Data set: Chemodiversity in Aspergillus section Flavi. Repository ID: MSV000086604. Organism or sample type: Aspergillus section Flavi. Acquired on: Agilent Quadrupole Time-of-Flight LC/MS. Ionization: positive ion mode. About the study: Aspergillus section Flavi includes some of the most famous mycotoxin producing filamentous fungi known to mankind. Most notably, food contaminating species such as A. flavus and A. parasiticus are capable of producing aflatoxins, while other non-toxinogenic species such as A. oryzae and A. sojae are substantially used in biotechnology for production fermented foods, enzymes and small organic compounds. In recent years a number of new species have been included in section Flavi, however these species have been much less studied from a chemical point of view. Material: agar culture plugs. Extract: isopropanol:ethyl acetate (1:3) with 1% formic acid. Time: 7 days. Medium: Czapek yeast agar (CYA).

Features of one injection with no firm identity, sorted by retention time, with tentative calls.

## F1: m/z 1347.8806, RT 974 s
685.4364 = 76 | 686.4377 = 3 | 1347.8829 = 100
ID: Ion formula C84H126NaO8P2+; adduct and structure open. This ion alone may not settle the call.

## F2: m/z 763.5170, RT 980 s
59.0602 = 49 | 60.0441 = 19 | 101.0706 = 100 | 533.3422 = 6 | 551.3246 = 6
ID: Low-mass fragments fit 101.0706 C4H9N2O+, 60.0441 C2H6NO+, 59.0602 C2H7N2+.

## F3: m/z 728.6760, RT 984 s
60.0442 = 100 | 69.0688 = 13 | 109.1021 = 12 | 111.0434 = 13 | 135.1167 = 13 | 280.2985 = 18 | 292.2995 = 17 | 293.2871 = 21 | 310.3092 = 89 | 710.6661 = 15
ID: Neutral losses: H2O to 710.6661. Ion formula probably C44H90NO6+. Class: Sphingolipids.

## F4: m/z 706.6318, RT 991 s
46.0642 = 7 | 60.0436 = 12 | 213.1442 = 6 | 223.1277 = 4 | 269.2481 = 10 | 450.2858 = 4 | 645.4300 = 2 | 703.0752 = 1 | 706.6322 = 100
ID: A weak lead: Cer 42:0;O4, C42H85NO5, [M+Na]+. This ion alone may not settle the call.

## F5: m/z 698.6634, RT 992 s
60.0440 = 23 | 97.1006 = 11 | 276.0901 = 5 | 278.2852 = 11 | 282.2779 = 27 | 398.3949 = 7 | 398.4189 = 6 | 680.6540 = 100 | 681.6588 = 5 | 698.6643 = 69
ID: Neutral losses: H2O to 680.6540. Main product ions: 680.6540 C43H86NO4+, 282.2779 C18H36NO+. C43H88NO5+; most likely C43H87NO5 as [M+H]+. No structure assigned. Class: Sphingolipids.

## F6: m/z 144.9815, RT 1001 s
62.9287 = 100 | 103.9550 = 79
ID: Ion formula probably C2H7ClO3P+. A better scan would help confirm this. Some main peaks are unassigned, so the spectrum may be mixed.

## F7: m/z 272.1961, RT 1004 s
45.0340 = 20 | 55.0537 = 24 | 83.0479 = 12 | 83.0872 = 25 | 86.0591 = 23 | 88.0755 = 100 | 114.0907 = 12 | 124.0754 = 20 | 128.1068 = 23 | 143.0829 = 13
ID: Ion formula probably C13H26N3O3+. A better scan would help confirm this.

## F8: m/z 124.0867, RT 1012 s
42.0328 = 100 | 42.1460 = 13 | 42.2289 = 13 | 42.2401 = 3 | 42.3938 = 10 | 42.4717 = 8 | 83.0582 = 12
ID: C6H10N3+; most likely C6H9N3 as [M+H]+. No structure assigned.
Ranked candidates for C6H9N3 [M+H]+: 3,3'-Iminobispropanenitrile, N#CCCNCCC#N 0.48 | 2,5-dimethylpyrimidin-4-amine, Cc1ncc(C)c(N)n1 0.14 | something else 0.38

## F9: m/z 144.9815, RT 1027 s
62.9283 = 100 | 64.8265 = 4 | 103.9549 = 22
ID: Ion formula probably C2H7ClO3P+. A better scan would help confirm this. Some main peaks are unassigned, so the spectrum may be mixed.

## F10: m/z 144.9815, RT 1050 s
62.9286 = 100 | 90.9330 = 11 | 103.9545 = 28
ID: Likely inorganic or metal-containing ion.

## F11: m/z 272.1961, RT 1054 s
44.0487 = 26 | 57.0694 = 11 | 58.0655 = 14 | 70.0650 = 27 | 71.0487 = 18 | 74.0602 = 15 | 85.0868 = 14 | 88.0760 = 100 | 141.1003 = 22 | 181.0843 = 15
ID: Low-mass fragments fit 88.0760 C4H10NO+, 74.0602 C3H8NO+, 71.0487 C4H7O+, 70.0650 C4H8N+, 58.0655 C3H8N+. Formula candidates: C13H26N3O3+ 0.19.

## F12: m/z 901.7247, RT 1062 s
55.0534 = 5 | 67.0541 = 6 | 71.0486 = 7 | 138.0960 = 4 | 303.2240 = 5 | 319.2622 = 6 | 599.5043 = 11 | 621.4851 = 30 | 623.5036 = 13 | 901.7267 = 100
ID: Ion formula probably C57H98NaO6+.

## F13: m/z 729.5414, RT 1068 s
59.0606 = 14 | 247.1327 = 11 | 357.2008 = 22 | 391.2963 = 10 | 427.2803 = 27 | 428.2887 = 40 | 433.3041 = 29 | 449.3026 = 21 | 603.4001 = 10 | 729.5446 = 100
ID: Low-mass fragments fit 59.0606 C2H7N2+.

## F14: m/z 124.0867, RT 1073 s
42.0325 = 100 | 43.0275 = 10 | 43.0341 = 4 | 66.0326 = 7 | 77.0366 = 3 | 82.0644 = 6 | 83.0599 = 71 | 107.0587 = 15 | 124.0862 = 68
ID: Ion formula C6H10N3+; adduct and structure open. A better scan would help confirm this.

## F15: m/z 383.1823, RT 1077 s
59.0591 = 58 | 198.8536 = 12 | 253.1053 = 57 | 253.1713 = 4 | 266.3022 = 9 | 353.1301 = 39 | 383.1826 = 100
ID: Ion formula probably C21H28NaO5+. A better scan would help confirm this.

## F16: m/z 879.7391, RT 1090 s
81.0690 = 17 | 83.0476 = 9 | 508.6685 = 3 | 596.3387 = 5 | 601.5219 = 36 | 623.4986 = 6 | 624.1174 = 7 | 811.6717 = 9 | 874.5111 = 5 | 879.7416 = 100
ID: Ion formula C55H100NaO6+; adduct and structure open. A better scan would help confirm this.

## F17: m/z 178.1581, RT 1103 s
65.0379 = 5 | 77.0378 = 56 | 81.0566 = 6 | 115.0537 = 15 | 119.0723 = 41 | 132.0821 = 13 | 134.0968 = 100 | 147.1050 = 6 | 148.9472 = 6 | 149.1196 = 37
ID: C12H20N+; most likely C12H19N as [M+H]+. No structure assigned.

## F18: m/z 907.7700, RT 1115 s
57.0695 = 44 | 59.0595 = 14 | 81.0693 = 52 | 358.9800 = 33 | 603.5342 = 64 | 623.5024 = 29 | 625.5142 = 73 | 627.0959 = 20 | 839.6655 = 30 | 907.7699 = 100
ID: Main product ions: 625.5142 C39H70NaO4+, 603.5342 C39H71O4+. C57H104NaO6+; most likely C57H104O6 as [M+Na]+. No structure assigned. Class: Glycerolipids.

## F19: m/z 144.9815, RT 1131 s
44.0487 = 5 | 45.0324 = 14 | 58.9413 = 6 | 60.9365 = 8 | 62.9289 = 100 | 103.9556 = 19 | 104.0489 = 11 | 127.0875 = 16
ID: Likely inorganic or metal-containing ion.

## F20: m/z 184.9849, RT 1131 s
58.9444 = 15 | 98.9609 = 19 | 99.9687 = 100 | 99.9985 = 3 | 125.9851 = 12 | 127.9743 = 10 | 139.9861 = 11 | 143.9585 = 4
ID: Likely inorganic or metal-containing ion.

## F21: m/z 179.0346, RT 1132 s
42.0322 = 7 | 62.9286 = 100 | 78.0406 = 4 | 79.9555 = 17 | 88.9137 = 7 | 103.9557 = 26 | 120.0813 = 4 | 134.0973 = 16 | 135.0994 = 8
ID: Likely inorganic or metal-containing ion.

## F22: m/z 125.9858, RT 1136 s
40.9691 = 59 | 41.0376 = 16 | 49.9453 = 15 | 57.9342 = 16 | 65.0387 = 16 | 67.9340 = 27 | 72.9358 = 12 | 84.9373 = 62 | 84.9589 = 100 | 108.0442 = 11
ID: Likely inorganic or metal-containing ion.

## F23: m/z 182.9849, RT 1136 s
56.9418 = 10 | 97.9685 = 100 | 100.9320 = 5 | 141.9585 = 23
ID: Likely iron adduct ion: FeC5H7N2O2+.

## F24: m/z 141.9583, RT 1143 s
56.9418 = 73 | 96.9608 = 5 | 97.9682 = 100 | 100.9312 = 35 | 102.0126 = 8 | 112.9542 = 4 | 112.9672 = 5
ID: Likely inorganic or metal-containing ion.

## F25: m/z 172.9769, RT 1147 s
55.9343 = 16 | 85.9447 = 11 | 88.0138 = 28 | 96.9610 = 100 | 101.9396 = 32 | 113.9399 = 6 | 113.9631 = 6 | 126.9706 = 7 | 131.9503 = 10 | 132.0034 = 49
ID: Likely inorganic or metal-containing ion.

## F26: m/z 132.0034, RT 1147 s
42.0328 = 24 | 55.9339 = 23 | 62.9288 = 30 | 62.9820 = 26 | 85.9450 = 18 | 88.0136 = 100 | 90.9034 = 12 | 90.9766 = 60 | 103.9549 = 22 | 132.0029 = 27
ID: Likely inorganic or metal-containing ion. A better scan would help confirm this.

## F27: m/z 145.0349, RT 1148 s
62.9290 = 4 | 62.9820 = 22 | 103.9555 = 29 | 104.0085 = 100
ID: Likely inorganic or metal-containing ion. A better scan would help confirm this.

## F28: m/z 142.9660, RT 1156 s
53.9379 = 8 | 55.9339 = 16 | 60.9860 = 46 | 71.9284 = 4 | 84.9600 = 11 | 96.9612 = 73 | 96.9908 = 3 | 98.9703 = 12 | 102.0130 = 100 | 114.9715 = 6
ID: Neutral losses: CH2O2 to 96.9612. Ion formula probably C3H5Cl2O2+. Some main peaks are unassigned, so the spectrum may be mixed.

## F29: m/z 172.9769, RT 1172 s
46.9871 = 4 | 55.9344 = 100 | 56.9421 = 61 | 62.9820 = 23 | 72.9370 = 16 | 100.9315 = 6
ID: Likely inorganic or metal-containing ion.

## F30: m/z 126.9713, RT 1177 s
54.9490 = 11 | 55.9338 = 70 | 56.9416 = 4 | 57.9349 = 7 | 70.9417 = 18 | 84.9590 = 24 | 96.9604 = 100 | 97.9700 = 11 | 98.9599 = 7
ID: Likely inorganic or metal-containing ion. A better scan would help confirm this.

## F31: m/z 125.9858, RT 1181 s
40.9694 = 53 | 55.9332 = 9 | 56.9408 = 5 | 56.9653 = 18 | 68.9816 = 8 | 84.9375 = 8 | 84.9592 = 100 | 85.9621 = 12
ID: Likely inorganic or metal-containing ion.

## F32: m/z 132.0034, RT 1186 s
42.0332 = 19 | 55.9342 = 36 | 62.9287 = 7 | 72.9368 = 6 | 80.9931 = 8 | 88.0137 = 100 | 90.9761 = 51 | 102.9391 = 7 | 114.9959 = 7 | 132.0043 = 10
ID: Likely inorganic or metal-containing ion. A better scan would help confirm this.

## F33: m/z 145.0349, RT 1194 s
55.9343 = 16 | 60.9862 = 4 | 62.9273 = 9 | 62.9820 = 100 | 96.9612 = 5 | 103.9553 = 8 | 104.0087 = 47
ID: Likely inorganic or metal-containing ion. A better scan would help confirm this.
